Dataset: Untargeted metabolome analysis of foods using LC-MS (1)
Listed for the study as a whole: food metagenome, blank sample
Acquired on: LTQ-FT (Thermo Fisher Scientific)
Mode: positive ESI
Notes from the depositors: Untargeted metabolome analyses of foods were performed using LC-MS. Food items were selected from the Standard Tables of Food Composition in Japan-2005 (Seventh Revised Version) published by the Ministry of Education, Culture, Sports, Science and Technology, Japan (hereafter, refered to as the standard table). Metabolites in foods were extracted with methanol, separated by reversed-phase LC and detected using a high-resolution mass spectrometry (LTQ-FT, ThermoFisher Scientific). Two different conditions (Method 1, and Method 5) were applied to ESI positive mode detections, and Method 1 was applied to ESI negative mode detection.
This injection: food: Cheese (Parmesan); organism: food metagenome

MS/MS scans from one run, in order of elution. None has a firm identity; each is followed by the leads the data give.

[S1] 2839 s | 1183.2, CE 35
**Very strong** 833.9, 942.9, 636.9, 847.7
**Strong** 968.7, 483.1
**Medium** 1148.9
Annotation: Reads as multiply charged ion. This ion alone may not settle the call. (p = 0.90) The spectrum may be mixed.

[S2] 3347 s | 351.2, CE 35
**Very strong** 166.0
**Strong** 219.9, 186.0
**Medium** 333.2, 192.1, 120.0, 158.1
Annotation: Ion formula probably C18H27N2O5+. This spectrum alone may not be enough to confirm it. (p = 0.58).
Possible structures for C18H26N2O5 [M+H]+ (probability): CC(C)CC(NC(=O)C(Cc1ccccc1)NCCC(=O)O)C(=O)O: 0.20; something else: 0.80

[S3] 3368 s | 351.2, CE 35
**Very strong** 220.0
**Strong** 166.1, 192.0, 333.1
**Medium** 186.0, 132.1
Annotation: Ion formula probably C18H27N2O5+. This spectrum alone may not be enough to confirm it.

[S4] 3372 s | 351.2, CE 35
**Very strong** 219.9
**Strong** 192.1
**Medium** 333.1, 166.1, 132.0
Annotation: Ion formula probably C18H27N2O5+. This spectrum alone may not be enough to confirm it.

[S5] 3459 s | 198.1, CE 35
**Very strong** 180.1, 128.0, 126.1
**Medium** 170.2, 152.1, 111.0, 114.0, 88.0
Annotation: Ion formula probably C11H20NO2+. This spectrum alone may not be enough to confirm it.

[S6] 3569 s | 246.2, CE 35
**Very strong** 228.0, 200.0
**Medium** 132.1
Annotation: Ion formula probably C12H24NO4+. This spectrum alone may not be enough to confirm it.

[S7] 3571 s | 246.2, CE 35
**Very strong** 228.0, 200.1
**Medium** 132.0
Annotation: Ion formula probably C12H24NO4+. This spectrum alone may not be enough to confirm it.

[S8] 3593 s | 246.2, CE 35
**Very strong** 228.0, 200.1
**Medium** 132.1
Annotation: Ion formula probably C12H24NO4+. This spectrum alone may not be enough to confirm it.

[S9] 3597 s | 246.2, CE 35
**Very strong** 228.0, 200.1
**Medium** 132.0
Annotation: Ion formula probably C12H24NO4+. This spectrum alone may not be enough to confirm it.

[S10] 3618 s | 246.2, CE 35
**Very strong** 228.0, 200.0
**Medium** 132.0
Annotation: Ion formula probably C12H24NO4+. This spectrum alone may not be enough to confirm it.

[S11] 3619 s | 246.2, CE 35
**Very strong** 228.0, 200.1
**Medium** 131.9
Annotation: Ion formula probably C12H24NO4+. This spectrum alone may not be enough to confirm it.

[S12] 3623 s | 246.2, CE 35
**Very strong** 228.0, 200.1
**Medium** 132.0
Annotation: Ion formula probably C12H24NO4+. This spectrum alone may not be enough to confirm it.

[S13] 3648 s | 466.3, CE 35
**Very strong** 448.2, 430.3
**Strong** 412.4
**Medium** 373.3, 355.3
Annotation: Ion formula probably C26H44NO6+. This spectrum alone may not be enough to confirm it.

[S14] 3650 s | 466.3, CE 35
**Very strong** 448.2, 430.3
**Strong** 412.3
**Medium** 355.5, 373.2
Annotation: Ion formula probably C26H44NO6+. This spectrum alone may not be enough to confirm it.

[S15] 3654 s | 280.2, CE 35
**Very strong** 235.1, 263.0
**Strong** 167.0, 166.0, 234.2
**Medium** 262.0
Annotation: Ion formula probably C15H22NO4+. This spectrum alone may not be enough to confirm it.

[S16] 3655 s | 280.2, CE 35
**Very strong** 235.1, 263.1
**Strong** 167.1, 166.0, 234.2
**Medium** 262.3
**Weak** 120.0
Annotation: Ion formula probably C15H22NO4+. This spectrum alone may not be enough to confirm it.

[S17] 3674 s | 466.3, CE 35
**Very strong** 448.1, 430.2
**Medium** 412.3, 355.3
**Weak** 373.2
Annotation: Ion formula probably C26H44NO6+. This spectrum alone may not be enough to confirm it.

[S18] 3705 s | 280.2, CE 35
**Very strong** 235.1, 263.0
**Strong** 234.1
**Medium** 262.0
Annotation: Ion formula probably C15H22NO4+. This spectrum alone may not be enough to confirm it.

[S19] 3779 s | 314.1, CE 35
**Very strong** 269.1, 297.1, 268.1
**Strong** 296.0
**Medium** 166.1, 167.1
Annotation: Tentatively feruloyltyramine, COc1cc(C=CC(=O)NCCc2ccc(O)cc2)ccc1O or a related isomer (C18H19NO4, [M+H]+). This spectrum alone may not be enough to confirm it. (p = 0.66).
Possible structures for C18H19NO4 [M+H]+ (probability): feruloyltyramine, COc1cc(C=CC(=O)NCCc2ccc(O)cc2)ccc1O: 0.42; something else: 0.58
